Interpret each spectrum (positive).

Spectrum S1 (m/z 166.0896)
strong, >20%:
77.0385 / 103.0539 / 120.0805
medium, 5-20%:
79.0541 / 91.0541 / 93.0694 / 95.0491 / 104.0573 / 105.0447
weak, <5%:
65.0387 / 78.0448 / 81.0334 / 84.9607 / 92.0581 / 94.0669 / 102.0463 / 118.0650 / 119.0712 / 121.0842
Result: [M+H]+ of C9H11NO2; a weak lead is Phenylalanine, NC(Cc1ccccc1)C(=O)O or something close to it. (p = 0.54). RT = 27 s.
Candidates for C9H11NO2 [M+H]+, with the chance of each: Phenylalanine, NC(Cc1ccccc1)C(=O)O: 0.36; something else: 0.64
Peak formulas, by exact mass: 77.0385 C6H5+ (C3H7NO2 lost); 79.0541 C6H7+ (C3H5NO2 lost); 91.0541 C7H7+ (C2H5NO2 lost); 93.0694 C7H9+ (C2H3NO2 lost); 95.0491 C6H7O+ (C3H5NO lost); 103.0539 C8H7+ (CH5NO2 lost); 118.0650 C8H8N+ (CH4O2 lost); 120.0805 C8H10N+ (CH2O2 lost)

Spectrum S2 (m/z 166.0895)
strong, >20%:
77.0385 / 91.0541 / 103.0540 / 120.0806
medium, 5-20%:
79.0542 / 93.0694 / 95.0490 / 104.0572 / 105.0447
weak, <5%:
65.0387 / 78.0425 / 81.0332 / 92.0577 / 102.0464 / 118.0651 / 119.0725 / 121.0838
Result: [M+H]+ of C9H11NO2; a weak lead is Phenylalanine, NC(Cc1ccccc1)C(=O)O or something close to it. (p = 0.54). RT = 29 s.
Candidates for C9H11NO2 [M+H]+, with the chance of each: Phenylalanine, NC(Cc1ccccc1)C(=O)O: 0.36; something else: 0.64
Peak formulas, by exact mass: 77.0385 C6H5+ (C3H7NO2 lost); 79.0542 C6H7+ (C3H5NO2 lost); 91.0541 C7H7+ (C2H5NO2 lost); 93.0694 C7H9+ (C2H3NO2 lost); 95.0490 C6H7O+ (C3H5NO lost); 103.0540 C8H7+ (CH5NO2 lost); 120.0806 C8H10N+ (CH2O2 lost)

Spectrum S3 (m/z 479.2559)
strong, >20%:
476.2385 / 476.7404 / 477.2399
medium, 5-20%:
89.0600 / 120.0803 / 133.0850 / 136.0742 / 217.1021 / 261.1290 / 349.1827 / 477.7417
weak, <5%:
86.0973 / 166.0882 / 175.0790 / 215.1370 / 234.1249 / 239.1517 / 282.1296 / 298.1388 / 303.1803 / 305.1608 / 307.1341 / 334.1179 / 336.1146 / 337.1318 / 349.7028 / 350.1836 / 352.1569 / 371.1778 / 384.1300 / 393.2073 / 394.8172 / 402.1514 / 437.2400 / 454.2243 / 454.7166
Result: Tentative composition C23H35N4O7+. This spectrum alone may not be enough to confirm it. RT = 213 s

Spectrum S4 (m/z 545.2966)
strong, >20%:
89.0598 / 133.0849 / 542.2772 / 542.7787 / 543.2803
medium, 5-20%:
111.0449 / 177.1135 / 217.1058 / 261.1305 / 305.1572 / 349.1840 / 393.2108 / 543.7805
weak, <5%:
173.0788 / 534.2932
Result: Tentative composition C38H38N2Na+. This ion alone may not settle the call. RT = 222 s

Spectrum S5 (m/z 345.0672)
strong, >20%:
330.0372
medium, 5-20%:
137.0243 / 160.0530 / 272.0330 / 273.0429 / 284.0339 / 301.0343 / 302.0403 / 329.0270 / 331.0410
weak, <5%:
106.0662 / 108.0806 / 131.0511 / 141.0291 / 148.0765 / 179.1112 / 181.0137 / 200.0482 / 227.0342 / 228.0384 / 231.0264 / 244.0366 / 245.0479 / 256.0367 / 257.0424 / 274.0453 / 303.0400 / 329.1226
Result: Tentative composition C17H13O8+. (p = 0.76). RT = 285 s.
Peak formulas, by exact mass: 137.0243 C7H5O3+; 301.0343 C15H9O7+ (C2H4O lost); 329.0270 C16H9O8+ (CH4 lost)

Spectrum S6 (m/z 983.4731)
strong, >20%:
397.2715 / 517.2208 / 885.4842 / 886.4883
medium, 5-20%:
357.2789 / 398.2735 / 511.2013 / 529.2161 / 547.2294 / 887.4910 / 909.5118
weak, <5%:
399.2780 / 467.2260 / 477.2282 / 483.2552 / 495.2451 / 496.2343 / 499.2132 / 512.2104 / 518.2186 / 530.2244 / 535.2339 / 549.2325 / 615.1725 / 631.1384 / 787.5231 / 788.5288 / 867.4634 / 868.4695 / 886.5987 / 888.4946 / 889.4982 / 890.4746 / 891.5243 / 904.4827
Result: Tentative composition C48H80KO14S2+. This ion alone may not settle the call. (p = 0.66). RT = 309 s

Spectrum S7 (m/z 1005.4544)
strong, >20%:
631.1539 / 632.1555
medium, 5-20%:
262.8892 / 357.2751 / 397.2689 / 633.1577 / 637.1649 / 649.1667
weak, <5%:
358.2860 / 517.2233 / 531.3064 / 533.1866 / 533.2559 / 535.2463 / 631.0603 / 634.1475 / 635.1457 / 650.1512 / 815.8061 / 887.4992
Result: Tentative composition C48H79KNaO14S2+. This ion alone may not settle the call. (p = 0.79). RT = 310 s

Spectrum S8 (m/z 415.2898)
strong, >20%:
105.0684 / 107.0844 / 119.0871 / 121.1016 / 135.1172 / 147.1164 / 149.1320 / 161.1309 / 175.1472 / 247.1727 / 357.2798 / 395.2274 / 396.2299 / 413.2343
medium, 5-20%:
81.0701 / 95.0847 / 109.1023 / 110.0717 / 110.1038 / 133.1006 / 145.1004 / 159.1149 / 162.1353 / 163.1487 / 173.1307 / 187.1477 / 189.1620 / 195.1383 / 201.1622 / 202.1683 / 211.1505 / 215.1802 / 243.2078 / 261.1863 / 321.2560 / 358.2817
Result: Ion formula C26H39O4+; adduct and structure open. Possibly formed in the source. (p = 0.98). RT = 359 s.
Peak formulas, by exact mass: 81.0701 C6H9+; 95.0847 C7H11+; 105.0684 C8H9+; 107.0844 C8H11+; 109.1023 C8H13+; 121.1016 C9H13+; 133.1006 C10H13+; 135.1172 C10H15+; 145.1004 C11H13+; 147.1164 C11H15+; 149.1320 C11H17+; 159.1149 C12H15+; 161.1309 C12H17+; 163.1487 C12H19+; 173.1307 C13H17+; 175.1472 C13H19+; 187.1477 C14H19+; 189.1620 C14H21+; 195.1383 C12H19O2+; 201.1622 C15H21+; 215.1802 C16H23+; 243.2078 C18H27+; 261.1863 C17H25O2+; 321.2560 C24H33+ (C2H6O4 lost); 357.2798 C24H37O2+ (C2H2O2 lost)

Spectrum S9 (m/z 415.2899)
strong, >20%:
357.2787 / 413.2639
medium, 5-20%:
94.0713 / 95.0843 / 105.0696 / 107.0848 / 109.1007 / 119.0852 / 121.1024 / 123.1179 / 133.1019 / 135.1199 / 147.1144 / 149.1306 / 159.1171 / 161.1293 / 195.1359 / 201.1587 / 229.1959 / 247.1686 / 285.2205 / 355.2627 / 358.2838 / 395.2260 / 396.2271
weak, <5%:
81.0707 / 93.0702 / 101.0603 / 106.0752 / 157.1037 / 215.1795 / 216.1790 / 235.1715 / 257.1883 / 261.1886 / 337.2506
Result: Ion formula C26H39O4+; adduct and structure open. Possibly formed in the source. (p = 0.95). RT = 361 s.
Peak formulas, by exact mass: 81.0707 C6H9+; 93.0702 C7H9+; 95.0843 C7H11+; 101.0603 C5H9O2+; 105.0696 C8H9+; 107.0848 C8H11+; 109.1007 C8H13+; 119.0852 C9H11+; 121.1024 C9H13+; 123.1179 C9H15+; 133.1019 C10H13+; 147.1144 C11H15+; 149.1306 C11H17+; 159.1171 C12H15+; 195.1359 C12H19O2+; 215.1795 C16H23+; 229.1959 C17H25+; 247.1686 C16H23O2+; 257.1883 C18H25O+; 285.2205 C20H29O+; 355.2627 C24H35O2+ (C2H4O2 lost); 357.2787 C24H37O2+ (C2H2O2 lost)

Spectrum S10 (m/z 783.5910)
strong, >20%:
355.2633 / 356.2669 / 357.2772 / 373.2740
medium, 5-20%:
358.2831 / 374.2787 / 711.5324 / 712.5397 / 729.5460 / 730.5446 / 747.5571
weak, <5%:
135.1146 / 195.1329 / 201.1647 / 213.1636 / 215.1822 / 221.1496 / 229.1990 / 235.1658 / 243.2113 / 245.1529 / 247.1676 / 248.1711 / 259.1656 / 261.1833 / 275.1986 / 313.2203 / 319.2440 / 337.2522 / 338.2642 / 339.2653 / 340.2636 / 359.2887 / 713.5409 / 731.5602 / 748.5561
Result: Tentative composition C48H79O8+. (p = 0.63). RT = 491 s.
Candidates for C48H78O8 [M+H]+, with the chance of each: CC(CCC(=O)O)C1CCC2C3C(O)CC4CC(OC(=O)CCC(C)C5CCC6C7C(O)CC8CC(O)CCC8(C)C7CC(O)C56C)CCC4(C)C3CCC12C: 0.25; CC(CCC(=O)OC(=O)CCC(C)C1CCC2C3C(O)CC4CC(O)CCC4(C)C3CC(O)C12C)C1CCC2C3C(O)CC4CC(O)CCC4(C)C3CCC12C: 0.16; CC(CCC(=O)OC1CCC2(C)C(C1)CC(O)C1C2CC(O)C2(C)C(C(C)CCC(=O)O)CCC12)C1CCC2C3C(O)CC4CC(O)CCC4(C)C3CCC12C: 0.12; CC(CCC(=O)OC1CCC2(C)C(C1)CC(O)C1C2CC(O)C2(C)C(C(C)CCC(=O)O)CCC12)C1CCC2C3CCC4CC(O)CCC4(C)C3CC(O)C12C: 0.05; something else: 0.42
Peak formulas, by exact mass: 337.2522 C24H33O+; 339.2653 C24H35O+; 355.2633 C24H35O2+; 357.2772 C24H37O2+; 373.2740 C24H37O3+; 711.5324 C48H71O4+ (H8O4 lost); 729.5460 C48H73O5+ (3 H2O lost); 747.5571 C48H75O6+ (2 H2O lost)

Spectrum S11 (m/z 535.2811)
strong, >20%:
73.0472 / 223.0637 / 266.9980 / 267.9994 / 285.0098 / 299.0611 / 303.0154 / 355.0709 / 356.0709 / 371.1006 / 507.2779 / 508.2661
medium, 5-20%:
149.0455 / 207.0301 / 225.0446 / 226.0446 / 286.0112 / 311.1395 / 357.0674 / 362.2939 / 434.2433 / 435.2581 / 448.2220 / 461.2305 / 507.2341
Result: Reads as siloxane background ion. (p = 0.95). RT = 507 s

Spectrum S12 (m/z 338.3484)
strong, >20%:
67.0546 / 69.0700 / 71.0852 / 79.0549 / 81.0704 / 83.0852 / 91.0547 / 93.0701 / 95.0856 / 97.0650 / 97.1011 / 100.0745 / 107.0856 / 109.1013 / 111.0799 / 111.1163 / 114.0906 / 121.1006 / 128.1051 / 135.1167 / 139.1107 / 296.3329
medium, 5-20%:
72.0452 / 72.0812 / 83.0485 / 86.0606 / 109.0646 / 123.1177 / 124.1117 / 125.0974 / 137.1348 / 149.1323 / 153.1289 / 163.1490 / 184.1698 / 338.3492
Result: C22H44NO+; most likely C22H43NO as [M+H]+. No structure assigned. (p = 0.71). RT = 612 s.
Peak formulas, by exact mass: 67.0546 C5H7+; 69.0700 C5H9+; 71.0852 C5H11+; 72.0452 C3H6NO+; 72.0812 C4H10N+; 79.0549 C6H7+; 81.0704 C6H9+; 83.0485 C5H7O+; 83.0852 C6H11+; 86.0606 C4H8NO+; 91.0547 C7H7+; 93.0701 C7H9+; 95.0856 C7H11+; 97.0650 C6H9O+; 97.1011 C7H13+; 100.0745 C5H10NO+; 107.0856 C8H11+; 109.0646 C7H9O+; 109.1013 C8H13+; 111.0799 C7H11O+; 111.1163 C8H15+; 114.0906 C6H12NO+; 121.1006 C9H13+; 123.1177 C9H15+; 124.1117 C8H14N+; 128.1051 C7H14NO+; 135.1167 C10H15+; 139.1107 C9H15O+; 149.1323 C11H17+; 163.1490 C12H19+; 184.1698 C11H22NO+; 296.3329 C20H42N+ (C2H2O lost)

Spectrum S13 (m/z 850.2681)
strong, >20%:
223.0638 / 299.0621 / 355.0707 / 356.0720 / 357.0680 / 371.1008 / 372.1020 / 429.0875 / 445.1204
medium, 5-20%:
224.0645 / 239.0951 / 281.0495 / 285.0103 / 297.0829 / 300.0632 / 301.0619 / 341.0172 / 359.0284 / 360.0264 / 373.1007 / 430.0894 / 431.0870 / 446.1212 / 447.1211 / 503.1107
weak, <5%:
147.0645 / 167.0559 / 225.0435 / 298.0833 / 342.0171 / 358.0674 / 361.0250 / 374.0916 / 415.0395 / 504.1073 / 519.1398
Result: Reads as siloxane background ion. (p = 0.95). RT = 625 s

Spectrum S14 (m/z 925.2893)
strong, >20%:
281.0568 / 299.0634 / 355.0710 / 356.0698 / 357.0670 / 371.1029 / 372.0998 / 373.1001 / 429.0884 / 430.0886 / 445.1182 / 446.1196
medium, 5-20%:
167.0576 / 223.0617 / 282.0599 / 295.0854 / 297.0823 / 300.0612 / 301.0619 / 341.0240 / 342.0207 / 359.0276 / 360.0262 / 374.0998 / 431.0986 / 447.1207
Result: Reads as siloxane background ion. (p = 0.95). RT = 653 s

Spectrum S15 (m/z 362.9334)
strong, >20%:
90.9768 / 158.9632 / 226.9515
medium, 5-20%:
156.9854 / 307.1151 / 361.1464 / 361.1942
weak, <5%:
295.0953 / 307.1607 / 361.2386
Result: Reads as inorganic or metal-containing ion. (p = 0.80). RT = 711 s

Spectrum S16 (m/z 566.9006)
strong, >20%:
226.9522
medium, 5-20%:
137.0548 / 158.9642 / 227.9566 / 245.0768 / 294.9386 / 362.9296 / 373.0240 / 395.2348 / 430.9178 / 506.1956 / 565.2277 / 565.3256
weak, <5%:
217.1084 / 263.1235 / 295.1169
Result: Reads as inorganic or metal-containing ion. (p = 0.80). RT = 718 s

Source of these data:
Sample origin: Homo sapiens
Mass spectrometer: maXis
Study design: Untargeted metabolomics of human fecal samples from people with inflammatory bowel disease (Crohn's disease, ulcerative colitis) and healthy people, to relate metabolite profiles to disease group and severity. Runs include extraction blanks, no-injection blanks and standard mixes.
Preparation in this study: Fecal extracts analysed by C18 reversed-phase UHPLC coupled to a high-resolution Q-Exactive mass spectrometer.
Sample: material: feces; clinical group: Crohn's disease
Project: IBD Severity Part 2 Human Samples
Repository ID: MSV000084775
